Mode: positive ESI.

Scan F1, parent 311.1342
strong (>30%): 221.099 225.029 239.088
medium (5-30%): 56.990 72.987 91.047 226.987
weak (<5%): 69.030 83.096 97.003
Likely siloxane background ion. A better scan would help confirm this. Confidence 0.93. RT = 56.3 min

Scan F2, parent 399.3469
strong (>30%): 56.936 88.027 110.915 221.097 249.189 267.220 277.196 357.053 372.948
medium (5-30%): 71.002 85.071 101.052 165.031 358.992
Tentative composition C24H47O4+. A better scan would help confirm this. Some main peaks are unassigned, so the spectrum may be mixed. RT = 56.3 min

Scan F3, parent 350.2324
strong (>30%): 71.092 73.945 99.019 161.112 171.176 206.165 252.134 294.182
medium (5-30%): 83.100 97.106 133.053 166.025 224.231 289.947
Tentative composition C20H32NO4+. Some main peaks are unassigned, so the spectrum may be mixed. RT = 56.3 min

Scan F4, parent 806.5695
strong (>30%): 184.038 [C11H6NO2+]
medium (5-30%): 86.059 [C4H8NO+] 146.959 623.520 747.488
Tentative composition C46H81NO8P+. Confidence 0.74. RT = 56.3 min

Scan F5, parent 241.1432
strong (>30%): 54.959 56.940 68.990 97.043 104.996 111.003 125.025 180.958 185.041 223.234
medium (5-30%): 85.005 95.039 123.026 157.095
Unknown. RT = 56.3 min

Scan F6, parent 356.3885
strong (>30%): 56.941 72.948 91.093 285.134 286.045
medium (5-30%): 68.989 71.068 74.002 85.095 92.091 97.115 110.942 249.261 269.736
Unassigned. RT = 56.3 min

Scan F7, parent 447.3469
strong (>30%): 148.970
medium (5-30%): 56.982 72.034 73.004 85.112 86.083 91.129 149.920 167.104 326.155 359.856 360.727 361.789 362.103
Tentative composition C28H47O4+. Some main peaks are unassigned, so the spectrum may be mixed. RT = 56.3 min

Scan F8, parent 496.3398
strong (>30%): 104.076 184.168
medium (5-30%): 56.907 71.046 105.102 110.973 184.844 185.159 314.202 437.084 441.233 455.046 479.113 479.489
Tentative composition C24H51NO7P+. RT = 56.3 min

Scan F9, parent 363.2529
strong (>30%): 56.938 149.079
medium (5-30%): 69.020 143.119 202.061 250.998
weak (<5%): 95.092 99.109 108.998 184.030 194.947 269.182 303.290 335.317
Tentative composition C22H35O4+. Some main peaks are unassigned, so the spectrum may be mixed. RT = 56.3 min

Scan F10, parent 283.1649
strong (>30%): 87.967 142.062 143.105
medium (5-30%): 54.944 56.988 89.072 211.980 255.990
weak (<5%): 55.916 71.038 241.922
Tentative composition C14H23N2O4+. A better scan would help confirm this. Some main peaks are unassigned, so the spectrum may be mixed. RT = 56.3 min

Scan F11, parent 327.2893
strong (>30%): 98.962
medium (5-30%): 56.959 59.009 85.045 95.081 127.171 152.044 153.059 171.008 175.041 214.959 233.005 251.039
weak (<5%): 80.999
Tentative composition C20H39O3+. The call may need more than this one scan. RT = 56.3 min

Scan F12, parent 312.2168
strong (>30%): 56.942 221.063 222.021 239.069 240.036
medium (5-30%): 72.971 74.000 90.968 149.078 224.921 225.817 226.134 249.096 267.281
Tentative composition C17H30NO4+. Some main peaks are unassigned, so the spectrum may be mixed. RT = 56.3 min

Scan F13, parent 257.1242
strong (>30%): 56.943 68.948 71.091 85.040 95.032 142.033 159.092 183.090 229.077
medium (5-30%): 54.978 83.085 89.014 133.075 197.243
Unassigned. RT = 56.3 min

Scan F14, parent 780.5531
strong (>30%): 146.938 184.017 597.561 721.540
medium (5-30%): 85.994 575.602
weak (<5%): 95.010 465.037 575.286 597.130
Tentative composition C44H79NO8P+. A better scan would help confirm this. RT = 56.3 min

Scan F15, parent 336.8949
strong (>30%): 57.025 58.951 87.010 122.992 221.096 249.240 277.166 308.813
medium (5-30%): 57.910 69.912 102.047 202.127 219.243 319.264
No confident match or formula. RT = 56.3 min

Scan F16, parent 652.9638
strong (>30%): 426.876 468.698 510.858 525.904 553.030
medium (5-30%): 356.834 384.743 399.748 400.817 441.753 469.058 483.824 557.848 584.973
Likely inorganic or metal-containing ion. Confidence 0.65. RT = 56.3 min

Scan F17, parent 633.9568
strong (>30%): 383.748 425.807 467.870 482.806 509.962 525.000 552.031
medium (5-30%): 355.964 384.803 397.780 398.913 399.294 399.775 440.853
Likely inorganic or metal-containing ion. Confidence 0.65. RT = 56.3 min

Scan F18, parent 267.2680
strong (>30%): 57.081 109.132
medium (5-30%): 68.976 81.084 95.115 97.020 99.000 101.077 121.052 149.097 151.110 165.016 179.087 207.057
No annotation. RT = 56.3 min

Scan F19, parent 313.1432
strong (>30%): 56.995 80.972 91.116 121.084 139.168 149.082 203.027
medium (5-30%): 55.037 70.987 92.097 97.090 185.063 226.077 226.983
No confident match or formula. RT = 56.3 min

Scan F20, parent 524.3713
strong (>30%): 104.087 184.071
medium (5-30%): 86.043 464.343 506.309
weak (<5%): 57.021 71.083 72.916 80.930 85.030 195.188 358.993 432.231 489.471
Composition C26H55NO7P+; not identified further. RT = 56.3 min

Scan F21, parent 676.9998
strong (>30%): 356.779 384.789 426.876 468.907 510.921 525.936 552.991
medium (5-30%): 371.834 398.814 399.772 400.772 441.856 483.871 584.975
Likely inorganic or metal-containing ion. Confidence 0.65. RT = 56.3 min

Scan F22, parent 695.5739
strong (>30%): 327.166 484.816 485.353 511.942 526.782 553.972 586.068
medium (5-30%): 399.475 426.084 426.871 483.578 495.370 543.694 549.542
Tentative composition C47H76NaO2+. Another ion of the same compound would help confirm this. RT = 56.3 min

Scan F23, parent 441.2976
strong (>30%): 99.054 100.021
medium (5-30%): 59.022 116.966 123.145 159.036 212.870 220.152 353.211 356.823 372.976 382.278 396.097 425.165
Tentative composition C26H42NaO4+. Another ion of the same compound would help confirm this. Some main peaks are unassigned, so the spectrum may be mixed. RT = 56.3 min

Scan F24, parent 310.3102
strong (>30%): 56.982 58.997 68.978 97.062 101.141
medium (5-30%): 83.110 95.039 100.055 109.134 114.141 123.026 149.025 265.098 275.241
No confident match or formula. RT = 56.3 min

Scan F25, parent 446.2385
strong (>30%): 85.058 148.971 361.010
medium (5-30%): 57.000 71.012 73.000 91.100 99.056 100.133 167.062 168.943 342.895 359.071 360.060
Tentative composition C21H36NO9+. Some main peaks are unassigned, so the spectrum may be mixed. RT = 56.3 min

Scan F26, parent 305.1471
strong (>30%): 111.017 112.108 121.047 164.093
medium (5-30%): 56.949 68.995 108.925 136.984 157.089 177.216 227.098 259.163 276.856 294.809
Tentative composition C14H22N2NaO4+. Another ion of the same compound would help confirm this. RT = 56.3 min

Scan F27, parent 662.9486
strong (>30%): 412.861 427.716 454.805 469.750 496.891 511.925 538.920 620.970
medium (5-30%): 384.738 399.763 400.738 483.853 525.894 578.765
Likely inorganic or metal-containing ion. Confidence 0.65. RT = 56.3 min

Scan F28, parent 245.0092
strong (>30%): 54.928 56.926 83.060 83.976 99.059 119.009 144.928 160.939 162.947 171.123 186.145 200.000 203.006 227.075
Not annotated. RT = 56.3 min

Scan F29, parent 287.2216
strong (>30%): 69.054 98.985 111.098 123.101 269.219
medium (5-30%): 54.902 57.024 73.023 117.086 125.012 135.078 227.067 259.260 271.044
Tentative composition C16H31O4+. Some main peaks are unassigned, so the spectrum may be mixed. RT = 56.3 min

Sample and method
Species: Homo sapiens
MS platform: Orbitrap Eclipse
Material: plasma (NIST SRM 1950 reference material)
Method: MS/MS in quadrupole linear ion trap
Study: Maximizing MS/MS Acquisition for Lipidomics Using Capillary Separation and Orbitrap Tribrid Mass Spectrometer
